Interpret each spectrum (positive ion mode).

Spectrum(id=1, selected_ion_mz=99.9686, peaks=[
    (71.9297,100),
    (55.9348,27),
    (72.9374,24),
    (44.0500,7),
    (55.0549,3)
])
Reads as inorganic or metal-containing ion.

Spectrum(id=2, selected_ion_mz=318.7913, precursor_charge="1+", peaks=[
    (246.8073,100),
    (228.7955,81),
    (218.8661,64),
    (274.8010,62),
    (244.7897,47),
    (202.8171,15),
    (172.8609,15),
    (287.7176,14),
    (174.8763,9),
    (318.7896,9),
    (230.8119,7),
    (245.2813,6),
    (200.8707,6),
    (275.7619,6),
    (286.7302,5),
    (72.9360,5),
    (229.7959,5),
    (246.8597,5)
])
Reads as inorganic or metal-containing ion.

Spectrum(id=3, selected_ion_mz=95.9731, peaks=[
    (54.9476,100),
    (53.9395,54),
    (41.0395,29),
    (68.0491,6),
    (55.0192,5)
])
Reads as inorganic or metal-containing ion.

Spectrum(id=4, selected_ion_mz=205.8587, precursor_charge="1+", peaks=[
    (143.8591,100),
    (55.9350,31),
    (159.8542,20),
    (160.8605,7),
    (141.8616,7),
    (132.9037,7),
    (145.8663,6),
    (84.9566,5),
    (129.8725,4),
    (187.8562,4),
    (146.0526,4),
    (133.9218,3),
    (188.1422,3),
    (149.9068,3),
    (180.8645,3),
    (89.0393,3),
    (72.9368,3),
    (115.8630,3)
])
Reads as inorganic or metal-containing ion.

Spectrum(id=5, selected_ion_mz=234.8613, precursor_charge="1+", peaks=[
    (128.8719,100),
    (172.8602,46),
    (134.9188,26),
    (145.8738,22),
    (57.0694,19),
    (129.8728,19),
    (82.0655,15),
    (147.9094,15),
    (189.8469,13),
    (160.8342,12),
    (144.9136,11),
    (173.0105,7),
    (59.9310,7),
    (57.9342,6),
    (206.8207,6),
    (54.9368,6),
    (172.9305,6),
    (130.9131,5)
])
Reads as inorganic or metal-containing ion.

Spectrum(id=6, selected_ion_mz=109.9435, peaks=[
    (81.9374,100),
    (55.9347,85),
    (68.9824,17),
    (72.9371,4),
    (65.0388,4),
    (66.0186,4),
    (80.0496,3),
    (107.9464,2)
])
Reads as inorganic or metal-containing ion.

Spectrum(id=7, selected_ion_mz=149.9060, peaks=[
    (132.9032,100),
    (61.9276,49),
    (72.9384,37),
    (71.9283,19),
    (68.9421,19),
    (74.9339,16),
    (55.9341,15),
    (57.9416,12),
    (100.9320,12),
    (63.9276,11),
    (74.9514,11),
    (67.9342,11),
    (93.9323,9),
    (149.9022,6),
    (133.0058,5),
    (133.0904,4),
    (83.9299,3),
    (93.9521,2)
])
Reads as inorganic or metal-containing ion.

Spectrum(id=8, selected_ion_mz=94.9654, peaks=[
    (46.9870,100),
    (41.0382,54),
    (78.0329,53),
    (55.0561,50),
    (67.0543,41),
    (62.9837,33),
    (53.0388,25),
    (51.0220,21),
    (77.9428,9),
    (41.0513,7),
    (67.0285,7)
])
No confident formula. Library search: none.

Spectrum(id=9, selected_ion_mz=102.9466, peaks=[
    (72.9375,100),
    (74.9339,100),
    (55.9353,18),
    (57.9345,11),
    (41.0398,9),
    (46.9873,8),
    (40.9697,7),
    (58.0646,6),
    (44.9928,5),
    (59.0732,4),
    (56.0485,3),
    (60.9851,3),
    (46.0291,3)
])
Reads as inorganic or metal-containing ion.

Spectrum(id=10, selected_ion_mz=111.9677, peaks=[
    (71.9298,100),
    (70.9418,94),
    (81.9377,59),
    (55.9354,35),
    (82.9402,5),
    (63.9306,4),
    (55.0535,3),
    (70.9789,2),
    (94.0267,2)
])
Reads as inorganic or metal-containing ion.

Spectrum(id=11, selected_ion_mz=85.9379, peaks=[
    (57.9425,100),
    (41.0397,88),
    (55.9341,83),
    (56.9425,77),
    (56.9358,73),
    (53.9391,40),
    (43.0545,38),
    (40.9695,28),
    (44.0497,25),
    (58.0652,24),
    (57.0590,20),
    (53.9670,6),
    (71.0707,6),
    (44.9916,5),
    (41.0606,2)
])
Neutral losses: CO to 57.9425. No confident formula. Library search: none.

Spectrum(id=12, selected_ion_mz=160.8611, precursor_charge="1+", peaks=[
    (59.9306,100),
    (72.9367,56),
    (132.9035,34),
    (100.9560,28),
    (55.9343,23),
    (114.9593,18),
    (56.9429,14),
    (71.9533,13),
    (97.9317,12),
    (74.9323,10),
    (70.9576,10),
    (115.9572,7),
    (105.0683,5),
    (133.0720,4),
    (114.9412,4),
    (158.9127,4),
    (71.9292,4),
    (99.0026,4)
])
Reads as inorganic or metal-containing ion.

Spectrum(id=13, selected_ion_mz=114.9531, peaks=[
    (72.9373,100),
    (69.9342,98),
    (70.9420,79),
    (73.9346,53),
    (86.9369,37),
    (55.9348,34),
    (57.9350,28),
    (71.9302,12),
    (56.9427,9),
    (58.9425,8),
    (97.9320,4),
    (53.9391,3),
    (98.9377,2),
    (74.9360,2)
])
Reads as inorganic or metal-containing ion.

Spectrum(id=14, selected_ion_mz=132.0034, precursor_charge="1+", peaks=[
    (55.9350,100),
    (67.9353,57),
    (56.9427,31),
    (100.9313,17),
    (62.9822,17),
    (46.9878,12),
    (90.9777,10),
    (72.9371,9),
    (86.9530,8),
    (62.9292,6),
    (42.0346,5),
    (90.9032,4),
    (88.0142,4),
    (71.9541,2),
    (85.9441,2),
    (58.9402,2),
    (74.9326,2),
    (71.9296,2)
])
Reads as inorganic or metal-containing ion.

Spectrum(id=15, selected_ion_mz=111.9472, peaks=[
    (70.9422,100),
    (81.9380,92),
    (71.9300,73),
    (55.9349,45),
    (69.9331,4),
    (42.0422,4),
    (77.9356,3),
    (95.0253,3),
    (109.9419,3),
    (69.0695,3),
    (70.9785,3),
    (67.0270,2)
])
Reads as inorganic or metal-containing ion.

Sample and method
Species: Homo sapiens
Acquired on: 6545 Q-TOF LC/MS
Title: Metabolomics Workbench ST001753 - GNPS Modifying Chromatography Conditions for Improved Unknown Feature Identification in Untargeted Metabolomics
